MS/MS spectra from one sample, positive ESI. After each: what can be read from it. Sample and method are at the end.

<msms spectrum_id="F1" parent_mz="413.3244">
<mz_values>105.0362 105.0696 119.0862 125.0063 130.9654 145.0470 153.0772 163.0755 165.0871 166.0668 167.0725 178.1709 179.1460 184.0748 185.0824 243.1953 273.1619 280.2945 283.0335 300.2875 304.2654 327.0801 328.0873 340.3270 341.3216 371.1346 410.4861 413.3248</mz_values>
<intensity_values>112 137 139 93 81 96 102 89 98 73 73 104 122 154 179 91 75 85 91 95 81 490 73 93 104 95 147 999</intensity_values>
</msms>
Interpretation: By mass alone: 119.0862 C9H11+, 105.0696 C8H9+. Retention 506 s.

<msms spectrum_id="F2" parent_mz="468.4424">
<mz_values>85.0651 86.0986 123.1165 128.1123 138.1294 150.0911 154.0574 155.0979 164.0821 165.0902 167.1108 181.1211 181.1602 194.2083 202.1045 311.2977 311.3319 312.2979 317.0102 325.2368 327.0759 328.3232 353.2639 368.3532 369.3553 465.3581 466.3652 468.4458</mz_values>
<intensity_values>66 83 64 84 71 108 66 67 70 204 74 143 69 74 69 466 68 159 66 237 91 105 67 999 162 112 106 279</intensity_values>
<ann>"C5H9O+" "" "C9H15+" "" "" "C9H12NO+" "" "" "" "C10H13O2+" "" "C11H17O2+" "C12H21O+" "" "" "" "C21H43O+" "" "" "" "" "C20H42NO2+" "" "C23H46NO2+" "" "" "" "C29H58NO3+ (precursor)"</ann>
</msms>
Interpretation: Tentative composition C29H58NO3+. Confidence 0.69. Retention 508 s.

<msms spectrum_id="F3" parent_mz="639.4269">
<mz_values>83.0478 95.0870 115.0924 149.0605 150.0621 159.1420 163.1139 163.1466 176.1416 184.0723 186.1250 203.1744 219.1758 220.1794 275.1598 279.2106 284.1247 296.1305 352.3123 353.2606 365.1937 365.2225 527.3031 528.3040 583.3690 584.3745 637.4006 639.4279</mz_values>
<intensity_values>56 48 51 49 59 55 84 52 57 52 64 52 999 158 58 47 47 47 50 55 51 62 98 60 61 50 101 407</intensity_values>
<ann>"" "" "" "C9H9O2+" "" "" "" "" "" "" "" "" "C15H23O+" "" "" "C21H27+" "" "" "" "" "C20H29O6+" "" "C31H43O7+" "" "" "" "" "C39H59O7+ (precursor)"</ann>
</msms>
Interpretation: Tentative composition C39H59O7+. Confidence 0.57. Retention 511 s.
Structure candidates, most likely first: CC(C)(C)c1cc(CCC(=O)OCC2(COC(=O)CCc3cc(C(C)(C)C)c(O)c(C(C)(C)C)c3)COC2)cc(C(C)(C)C)c1O as [M+H]+: 0.18 | CC(C)(C)c1cc(CCC(=O)OCC(CO)(CO)COC(=O)CCc2cc(C(C)(C)C)c(O)c(C(C)(C)C)c2)cc(C(C)(C)C)c1O as [M+H-H2O]+: 0.06 | not listed: 0.76

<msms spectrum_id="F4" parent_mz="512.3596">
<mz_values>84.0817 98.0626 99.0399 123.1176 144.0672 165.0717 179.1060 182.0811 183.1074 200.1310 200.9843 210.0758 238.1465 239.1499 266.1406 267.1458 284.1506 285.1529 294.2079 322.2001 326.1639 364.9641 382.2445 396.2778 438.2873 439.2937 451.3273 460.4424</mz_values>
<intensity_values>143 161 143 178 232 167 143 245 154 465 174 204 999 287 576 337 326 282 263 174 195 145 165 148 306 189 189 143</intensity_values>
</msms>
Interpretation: By mass alone: 123.1176 C9H15+, 84.0817 C5H10N+. Retention 513 s.

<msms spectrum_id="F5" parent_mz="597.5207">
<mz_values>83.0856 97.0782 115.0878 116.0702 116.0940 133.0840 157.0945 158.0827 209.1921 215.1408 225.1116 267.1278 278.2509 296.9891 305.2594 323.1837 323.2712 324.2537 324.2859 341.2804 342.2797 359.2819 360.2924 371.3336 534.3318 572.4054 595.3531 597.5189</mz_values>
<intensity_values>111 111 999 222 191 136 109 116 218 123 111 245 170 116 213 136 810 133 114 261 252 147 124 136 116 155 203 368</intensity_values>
<ann>"C6H11+" "" "C5H11N2O+" "C5H10NO2+" "" "" "" "" "" "C10H19N2O3+" "C12H17O4+" "" "" "" "C19H33N2O+" "C18H27O5+" "" "C19H34NO3+" "" "C19H37N2O3+" "" "C20H39O5+" "" "" "" "" "" "C35H69N2O5+ (precursor)"</ann>
</msms>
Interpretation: Tentative composition C35H69N2O5+. This scan alone may not settle the call. Confidence 0.69. Retention 517 s.
Structure candidates for C35H68N2O5 [M+H]+, most likely first: CCCCCCCCCCCCCCCC(=O)OC(CCCCCC)CCCCCCC(=O)NC(CCCN)C(=O)O: 0.17 | not listed: 0.83

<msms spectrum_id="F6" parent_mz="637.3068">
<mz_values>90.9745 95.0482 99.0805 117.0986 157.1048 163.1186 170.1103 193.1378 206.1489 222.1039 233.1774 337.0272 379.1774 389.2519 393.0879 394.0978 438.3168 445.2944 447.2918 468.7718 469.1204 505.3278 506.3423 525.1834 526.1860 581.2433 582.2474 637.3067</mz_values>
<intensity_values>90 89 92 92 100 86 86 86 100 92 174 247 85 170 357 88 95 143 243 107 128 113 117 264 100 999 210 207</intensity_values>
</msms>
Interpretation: Losses from the precursor: C4H8 to 581.2433. Retention 521 s.

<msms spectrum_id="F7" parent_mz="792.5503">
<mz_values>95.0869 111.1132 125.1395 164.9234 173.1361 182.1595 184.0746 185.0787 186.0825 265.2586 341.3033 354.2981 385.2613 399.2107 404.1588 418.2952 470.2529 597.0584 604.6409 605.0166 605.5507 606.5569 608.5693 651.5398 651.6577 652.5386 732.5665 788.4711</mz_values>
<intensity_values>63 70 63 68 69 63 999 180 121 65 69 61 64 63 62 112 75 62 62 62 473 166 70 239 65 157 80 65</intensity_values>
<ann>"C7H11+" "" "" "" "" "" "" "" "" "" "C21H41O3+" "C21H40NO3+" "" "" "" "C25H40NO4+" "" "" "" "" "C39H73O4+" "" "" "C43H71O4+" "" "C39H75NO4P+" "" ""</ann>
</msms>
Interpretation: Tentative composition C45H79NO8P+. Likely class: Glycerophospholipids. Confidence 0.74. Retention 524 s.

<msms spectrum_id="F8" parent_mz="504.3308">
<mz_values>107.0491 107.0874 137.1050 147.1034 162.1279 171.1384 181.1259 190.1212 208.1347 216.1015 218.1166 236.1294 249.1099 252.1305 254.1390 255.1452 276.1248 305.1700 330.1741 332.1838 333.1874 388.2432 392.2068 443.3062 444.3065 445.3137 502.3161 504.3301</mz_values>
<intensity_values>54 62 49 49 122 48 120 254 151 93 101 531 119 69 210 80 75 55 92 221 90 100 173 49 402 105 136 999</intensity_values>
<ann>"C7H7O+" "" "" "" "C11H16N+" "C10H19O2+" "" "" "C12H18NO2+" "C13H14NO2+" "" "C13H18NO3+" "C12H18NaO4+" "" "C13H20NO4+" "" "C15H18NO4+" "C16H26NaO4+" "" "C17H27NNaO4+" "" "C21H35NNaO4+" "C19H31NNaO6+" "" "C25H43NNaO4+ (C2H4O2 lost)" "" "" "C27H47NNaO6+ (precursor)"</ann>
</msms>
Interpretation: Tentative composition C27H47NNaO6+. Confidence 0.61. Retention 525 s.

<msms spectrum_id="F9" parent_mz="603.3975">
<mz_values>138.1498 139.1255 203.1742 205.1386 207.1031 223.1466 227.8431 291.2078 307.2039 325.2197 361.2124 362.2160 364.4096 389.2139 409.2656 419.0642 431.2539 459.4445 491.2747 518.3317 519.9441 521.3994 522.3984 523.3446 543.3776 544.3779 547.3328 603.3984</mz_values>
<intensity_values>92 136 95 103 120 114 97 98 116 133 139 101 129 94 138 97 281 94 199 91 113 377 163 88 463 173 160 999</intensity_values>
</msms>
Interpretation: Losses from the precursor: C4H8 to 547.3328, C2H4O2 to 543.3776. Retention 528 s.

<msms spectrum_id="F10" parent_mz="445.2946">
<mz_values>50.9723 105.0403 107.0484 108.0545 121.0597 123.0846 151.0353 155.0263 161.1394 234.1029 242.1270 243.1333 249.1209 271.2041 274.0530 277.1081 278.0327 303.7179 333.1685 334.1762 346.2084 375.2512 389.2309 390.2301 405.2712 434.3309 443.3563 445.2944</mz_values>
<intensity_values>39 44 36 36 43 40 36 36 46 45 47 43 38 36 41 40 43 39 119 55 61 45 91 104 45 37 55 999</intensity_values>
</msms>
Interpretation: Tentative composition C25H42NaO5+. This ion alone may not settle the call. Retention 537 s.

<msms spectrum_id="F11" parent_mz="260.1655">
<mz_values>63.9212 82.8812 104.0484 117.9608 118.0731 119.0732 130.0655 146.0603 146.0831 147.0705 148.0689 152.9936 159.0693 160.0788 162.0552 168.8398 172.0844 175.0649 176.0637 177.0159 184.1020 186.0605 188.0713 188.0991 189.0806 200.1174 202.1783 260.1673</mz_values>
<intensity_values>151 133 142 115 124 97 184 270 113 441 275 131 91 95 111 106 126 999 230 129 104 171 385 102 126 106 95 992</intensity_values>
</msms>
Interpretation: By mass alone: 130.0655 C9H8N+. Commonly read as 130.0655 (indole methylene), though other structures fit. Retention 546 s.

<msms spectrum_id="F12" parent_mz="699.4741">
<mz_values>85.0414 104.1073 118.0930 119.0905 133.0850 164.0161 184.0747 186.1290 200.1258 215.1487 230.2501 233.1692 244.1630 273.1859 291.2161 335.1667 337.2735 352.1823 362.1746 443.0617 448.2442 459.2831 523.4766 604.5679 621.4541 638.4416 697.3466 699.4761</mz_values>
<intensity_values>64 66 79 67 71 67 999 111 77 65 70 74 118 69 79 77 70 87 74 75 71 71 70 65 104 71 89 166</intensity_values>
<ann>"" "C5H14NO+" "" "" "" "" "" "C13H16N+" "" "" "" "" "" "C18H25O2+" "C15H31O5+" "" "C21H37O3+" "" "" "" "C21H39NO7P+" "C19H44N2O8P+" "" "" "C33H66O8P+ (C4H2N2 lost)" "" "" "C37H68N2O8P+ (precursor)"</ann>
</msms>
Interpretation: Tentative composition C37H68N2O8P+. Retention 546 s.

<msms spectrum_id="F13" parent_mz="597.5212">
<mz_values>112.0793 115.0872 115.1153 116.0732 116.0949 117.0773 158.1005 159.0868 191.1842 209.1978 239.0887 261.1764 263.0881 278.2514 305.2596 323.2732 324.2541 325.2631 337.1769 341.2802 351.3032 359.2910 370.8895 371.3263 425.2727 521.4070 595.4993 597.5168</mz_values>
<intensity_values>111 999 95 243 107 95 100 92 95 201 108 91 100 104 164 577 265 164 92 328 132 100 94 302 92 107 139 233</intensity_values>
<ann>"" "C5H11N2O+" "" "" "" "" "" "" "" "" "" "" "" "" "C19H33N2O+" "C24H35+" "C19H34NO3+" "C22H33N2+" "" "C19H37N2O3+" "C21H39N2O2+" "C19H39N2O4+" "" "C21H43N2O3+" "" "" "" "C35H69N2O5+ (precursor)"</ann>
</msms>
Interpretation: Tentative composition C35H69N2O5+. Confidence 0.60. Retention 547 s.
Structure candidates for C35H68N2O5 [M+H]+, most likely first: CCCCCCCCCCCCCCCC(=O)OC(CCCCCC)CCCCCCC(=O)NC(CCCN)C(=O)O: 0.38 | not listed: 0.62

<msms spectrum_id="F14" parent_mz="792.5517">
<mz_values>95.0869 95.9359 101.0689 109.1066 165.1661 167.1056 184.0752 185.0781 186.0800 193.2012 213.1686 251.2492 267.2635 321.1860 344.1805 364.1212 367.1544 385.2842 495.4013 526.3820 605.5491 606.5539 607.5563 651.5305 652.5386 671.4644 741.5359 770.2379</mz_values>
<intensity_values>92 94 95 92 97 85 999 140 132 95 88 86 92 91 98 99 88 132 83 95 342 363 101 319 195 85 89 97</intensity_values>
<ann>"C7H11+" "" "" "" "" "C10H15O2+" "C12H10NO+" "" "" "" "" "" "" "C22H25O2+" "C13H31NO7P+" "" "" "C22H42O3P+" "C30H55O5+" "" "C39H73O4+" "" "" "" "C39H75NO4P+" "C37H68O8P+" "" ""</ann>
</msms>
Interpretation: Tentative composition C45H79NO8P+. Likely class: Glycerophospholipids. Confidence 0.74. Retention 573 s.

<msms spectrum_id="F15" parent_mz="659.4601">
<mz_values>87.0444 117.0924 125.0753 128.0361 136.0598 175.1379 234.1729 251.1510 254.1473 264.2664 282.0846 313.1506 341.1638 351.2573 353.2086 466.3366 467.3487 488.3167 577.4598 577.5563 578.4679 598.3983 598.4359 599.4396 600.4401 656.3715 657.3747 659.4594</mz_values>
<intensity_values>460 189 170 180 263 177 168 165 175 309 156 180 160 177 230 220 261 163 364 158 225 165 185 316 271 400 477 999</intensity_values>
<ann>"C4H7O2+" "C6H13O2+" "" "" "C4H10NO4+" "" "" "" "" "" "" "C16H22N2NaO3+" "" "" "" "" "" "" "" "" "" "" "" "C34H60N2NaO5+ (C2H4O2 lost)" "" "" "" "C36H64N2NaO7+ (precursor)"</ann>
</msms>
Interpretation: Tentative composition C36H64N2NaO7+. This scan alone may not settle the call. Confidence 0.75. Retention 580 s.

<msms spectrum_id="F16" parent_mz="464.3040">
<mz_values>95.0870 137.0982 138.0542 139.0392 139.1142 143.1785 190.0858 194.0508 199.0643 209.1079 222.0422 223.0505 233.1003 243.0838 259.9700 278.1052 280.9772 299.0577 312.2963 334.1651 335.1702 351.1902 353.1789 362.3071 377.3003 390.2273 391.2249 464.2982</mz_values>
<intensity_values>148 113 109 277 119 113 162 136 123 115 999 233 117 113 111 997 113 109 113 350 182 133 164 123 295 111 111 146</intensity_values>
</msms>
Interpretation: By mass alone: 143.1785 C10H23+. Retention 581 s.

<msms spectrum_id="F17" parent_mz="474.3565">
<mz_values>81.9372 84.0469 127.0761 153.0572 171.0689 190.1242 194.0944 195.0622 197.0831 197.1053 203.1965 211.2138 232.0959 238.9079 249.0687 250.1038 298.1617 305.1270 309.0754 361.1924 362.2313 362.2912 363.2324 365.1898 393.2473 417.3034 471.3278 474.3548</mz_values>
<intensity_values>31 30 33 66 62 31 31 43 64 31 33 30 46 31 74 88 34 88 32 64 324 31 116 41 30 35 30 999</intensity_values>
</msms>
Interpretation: Tentative composition C29H48NO4+. This scan alone may not settle the call. Retention 586 s.

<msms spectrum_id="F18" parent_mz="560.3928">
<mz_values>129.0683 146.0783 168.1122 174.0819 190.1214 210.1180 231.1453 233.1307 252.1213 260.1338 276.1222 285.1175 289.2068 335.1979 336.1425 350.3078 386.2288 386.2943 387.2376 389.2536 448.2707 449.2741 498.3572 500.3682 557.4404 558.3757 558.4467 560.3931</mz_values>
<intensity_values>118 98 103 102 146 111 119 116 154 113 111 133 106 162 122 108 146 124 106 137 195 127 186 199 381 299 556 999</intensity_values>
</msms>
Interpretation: Tentative composition C31H55NNaO6+. This scan alone may not settle the call. Retention 590 s.

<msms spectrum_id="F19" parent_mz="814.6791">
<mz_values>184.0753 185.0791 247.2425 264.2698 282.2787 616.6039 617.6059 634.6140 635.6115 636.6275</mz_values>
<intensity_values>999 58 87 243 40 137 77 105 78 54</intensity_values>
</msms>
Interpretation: Losses from the precursor: C6H12O6 to 634.6140. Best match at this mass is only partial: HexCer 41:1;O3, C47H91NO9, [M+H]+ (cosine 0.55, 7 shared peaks). Retention 591 s.

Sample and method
Study organism: Homo sapiens
MS platform: maXis
Preparation in this study: Isolates cultured in artificial sputum medium in multiwell plates, extracted and analysed by LC-MS/MS on a maXis qTOF.
Material: culture
Medium: artificial sputum medium
Study: CF Strains ASM Media
Repository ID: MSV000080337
